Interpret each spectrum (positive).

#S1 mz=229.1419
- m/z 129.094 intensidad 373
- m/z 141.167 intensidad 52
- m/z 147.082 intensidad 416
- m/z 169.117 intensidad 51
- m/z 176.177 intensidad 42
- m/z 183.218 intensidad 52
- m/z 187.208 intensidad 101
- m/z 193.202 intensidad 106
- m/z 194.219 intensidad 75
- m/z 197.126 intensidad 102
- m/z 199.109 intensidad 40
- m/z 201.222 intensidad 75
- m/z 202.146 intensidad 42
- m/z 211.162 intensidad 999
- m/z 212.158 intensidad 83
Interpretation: Tentative composition C12H21O4+. This scan alone may not settle the call. Some main peaks are unassigned, so the spectrum may be mixed. RT = 660 s

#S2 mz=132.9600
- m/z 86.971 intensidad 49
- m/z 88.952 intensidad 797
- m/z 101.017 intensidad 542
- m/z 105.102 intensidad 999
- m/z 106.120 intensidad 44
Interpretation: Reads as inorganic or metal-containing ion. This scan alone may not settle the call. RT = 661 s

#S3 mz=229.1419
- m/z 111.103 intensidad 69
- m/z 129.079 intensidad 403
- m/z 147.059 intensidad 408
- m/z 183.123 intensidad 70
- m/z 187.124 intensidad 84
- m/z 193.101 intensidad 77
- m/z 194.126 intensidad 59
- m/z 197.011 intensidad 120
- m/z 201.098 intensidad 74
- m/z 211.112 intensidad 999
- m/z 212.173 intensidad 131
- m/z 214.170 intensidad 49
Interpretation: Tentative composition C12H21O4+. This scan alone may not settle the call. Some main peaks are unassigned, so the spectrum may be mixed. RT = 661 s

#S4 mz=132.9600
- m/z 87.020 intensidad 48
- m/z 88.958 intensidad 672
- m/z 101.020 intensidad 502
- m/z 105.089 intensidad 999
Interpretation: Reads as inorganic or metal-containing ion. This scan alone may not settle the call. RT = 662 s

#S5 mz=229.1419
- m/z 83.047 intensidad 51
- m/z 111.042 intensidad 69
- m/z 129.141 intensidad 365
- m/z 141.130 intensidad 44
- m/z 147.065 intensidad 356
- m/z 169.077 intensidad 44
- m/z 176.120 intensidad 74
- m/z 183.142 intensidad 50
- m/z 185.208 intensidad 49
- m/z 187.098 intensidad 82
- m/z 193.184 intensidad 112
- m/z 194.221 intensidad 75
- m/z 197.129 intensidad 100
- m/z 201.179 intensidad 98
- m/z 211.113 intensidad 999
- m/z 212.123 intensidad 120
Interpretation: Tentative composition C12H21O4+. This scan alone may not settle the call. Some main peaks are unassigned, so the spectrum may be mixed. RT = 662 s

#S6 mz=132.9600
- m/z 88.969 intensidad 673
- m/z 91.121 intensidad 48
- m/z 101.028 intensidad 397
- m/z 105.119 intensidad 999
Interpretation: Reads as inorganic or metal-containing ion. This scan alone may not settle the call. RT = 663 s

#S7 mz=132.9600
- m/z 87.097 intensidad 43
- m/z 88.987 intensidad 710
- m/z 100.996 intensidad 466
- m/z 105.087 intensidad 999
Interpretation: Reads as inorganic or metal-containing ion. This scan alone may not settle the call. RT = 664 s

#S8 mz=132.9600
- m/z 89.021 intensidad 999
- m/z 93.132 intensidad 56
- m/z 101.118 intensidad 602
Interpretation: Reads as inorganic or metal-containing ion. This scan alone may not settle the call. RT = 665 s

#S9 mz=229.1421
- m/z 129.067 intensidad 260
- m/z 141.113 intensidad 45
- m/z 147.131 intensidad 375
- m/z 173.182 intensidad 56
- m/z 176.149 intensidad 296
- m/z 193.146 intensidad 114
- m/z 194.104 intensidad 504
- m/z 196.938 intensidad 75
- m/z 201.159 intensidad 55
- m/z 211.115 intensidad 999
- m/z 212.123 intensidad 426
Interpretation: Tentative composition C12H21O4+. This scan alone may not settle the call. Some main peaks are unassigned, so the spectrum may be mixed. RT = 665 s

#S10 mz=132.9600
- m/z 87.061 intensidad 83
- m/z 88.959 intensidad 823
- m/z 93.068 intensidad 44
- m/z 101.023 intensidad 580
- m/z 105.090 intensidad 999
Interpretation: Reads as inorganic or metal-containing ion. This scan alone may not settle the call. RT = 666 s

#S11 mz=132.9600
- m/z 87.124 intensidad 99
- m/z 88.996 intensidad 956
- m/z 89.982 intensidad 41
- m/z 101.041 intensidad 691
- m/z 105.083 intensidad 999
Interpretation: Reads as inorganic or metal-containing ion. This scan alone may not settle the call. RT = 667 s

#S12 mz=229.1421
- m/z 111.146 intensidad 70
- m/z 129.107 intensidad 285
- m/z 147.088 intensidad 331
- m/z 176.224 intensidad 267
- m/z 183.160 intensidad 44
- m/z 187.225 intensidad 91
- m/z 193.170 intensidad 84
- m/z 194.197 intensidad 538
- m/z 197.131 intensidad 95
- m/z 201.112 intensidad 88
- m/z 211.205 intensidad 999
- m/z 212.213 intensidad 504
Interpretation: Tentative composition C12H21O4+. This scan alone may not settle the call. Some main peaks are unassigned, so the spectrum may be mixed. RT = 667 s

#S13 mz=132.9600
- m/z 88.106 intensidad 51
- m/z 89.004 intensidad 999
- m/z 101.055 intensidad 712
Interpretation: Reads as inorganic or metal-containing ion. This scan alone may not settle the call. RT = 667 s

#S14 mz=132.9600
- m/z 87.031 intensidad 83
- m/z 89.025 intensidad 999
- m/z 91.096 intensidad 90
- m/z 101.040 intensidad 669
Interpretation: Reads as inorganic or metal-containing ion. This scan alone may not settle the call. RT = 668 s

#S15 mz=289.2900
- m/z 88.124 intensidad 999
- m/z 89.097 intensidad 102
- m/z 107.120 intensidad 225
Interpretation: Tentative composition C17H38NO2+. The selected precursor is its M+1 isotope peak. RT = 669 s

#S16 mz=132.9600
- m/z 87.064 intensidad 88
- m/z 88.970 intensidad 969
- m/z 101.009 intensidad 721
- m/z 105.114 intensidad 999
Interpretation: Reads as inorganic or metal-containing ion. This scan alone may not settle the call. RT = 669 s

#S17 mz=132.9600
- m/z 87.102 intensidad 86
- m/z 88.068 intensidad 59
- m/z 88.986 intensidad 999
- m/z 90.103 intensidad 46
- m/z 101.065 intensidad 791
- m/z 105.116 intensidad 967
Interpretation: Reads as inorganic or metal-containing ion. This scan alone may not settle the call. RT = 670 s

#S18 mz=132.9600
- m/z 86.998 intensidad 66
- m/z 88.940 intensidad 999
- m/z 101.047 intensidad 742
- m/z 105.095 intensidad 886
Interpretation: Reads as inorganic or metal-containing ion. This scan alone may not settle the call. RT = 672 s

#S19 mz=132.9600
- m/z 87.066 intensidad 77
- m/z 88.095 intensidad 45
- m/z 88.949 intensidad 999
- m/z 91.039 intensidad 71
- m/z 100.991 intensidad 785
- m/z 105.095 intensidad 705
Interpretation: Reads as inorganic or metal-containing ion. This scan alone may not settle the call. RT = 673 s

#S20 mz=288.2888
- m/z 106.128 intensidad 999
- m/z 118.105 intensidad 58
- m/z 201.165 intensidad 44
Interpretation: Tentative composition C17H38NO2+. This scan alone may not settle the call. Some main peaks are unassigned, so the spectrum may be mixed. RT = 674 s

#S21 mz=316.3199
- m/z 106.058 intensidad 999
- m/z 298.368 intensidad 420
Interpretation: Tentative composition C19H42NO2+. This scan alone may not settle the call. Some main peaks are unassigned, so the spectrum may be mixed. RT = 674 s

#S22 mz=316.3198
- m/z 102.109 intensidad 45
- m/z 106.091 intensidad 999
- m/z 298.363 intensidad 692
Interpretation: Tentative composition C19H42NO2+. This scan alone may not settle the call. Some main peaks are unassigned, so the spectrum may be mixed. RT = 675 s

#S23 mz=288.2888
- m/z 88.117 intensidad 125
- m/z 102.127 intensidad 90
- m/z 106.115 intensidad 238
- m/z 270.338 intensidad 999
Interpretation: Tentative composition C17H38NO2+. This scan alone may not settle the call. Some main peaks are unassigned, so the spectrum may be mixed. RT = 676 s

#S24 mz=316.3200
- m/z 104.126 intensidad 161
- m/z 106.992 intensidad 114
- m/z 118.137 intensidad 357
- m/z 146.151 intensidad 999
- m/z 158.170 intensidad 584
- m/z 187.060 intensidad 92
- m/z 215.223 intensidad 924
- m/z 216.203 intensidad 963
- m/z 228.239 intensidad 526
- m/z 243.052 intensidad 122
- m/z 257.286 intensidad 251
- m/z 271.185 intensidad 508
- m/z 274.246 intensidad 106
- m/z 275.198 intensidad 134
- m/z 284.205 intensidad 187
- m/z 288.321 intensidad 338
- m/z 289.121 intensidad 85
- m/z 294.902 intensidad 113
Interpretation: Tentative composition C19H42NO2+. This scan alone may not settle the call. Some main peaks are unassigned, so the spectrum may be mixed. RT = 676 s

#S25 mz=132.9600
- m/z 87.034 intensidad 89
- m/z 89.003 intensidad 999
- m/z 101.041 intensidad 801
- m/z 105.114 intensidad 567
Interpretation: Reads as inorganic or metal-containing ion. This scan alone may not settle the call. RT = 676 s

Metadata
Organism or sample type: Homo sapiens
Instrument: LTQ Orbitrap Velos (Thermo Scientific)
Preparation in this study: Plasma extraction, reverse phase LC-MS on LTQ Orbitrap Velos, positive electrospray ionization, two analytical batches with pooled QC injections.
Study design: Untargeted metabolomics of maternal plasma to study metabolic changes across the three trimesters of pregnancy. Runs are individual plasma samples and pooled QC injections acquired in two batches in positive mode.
Material: maternal plasma
Title: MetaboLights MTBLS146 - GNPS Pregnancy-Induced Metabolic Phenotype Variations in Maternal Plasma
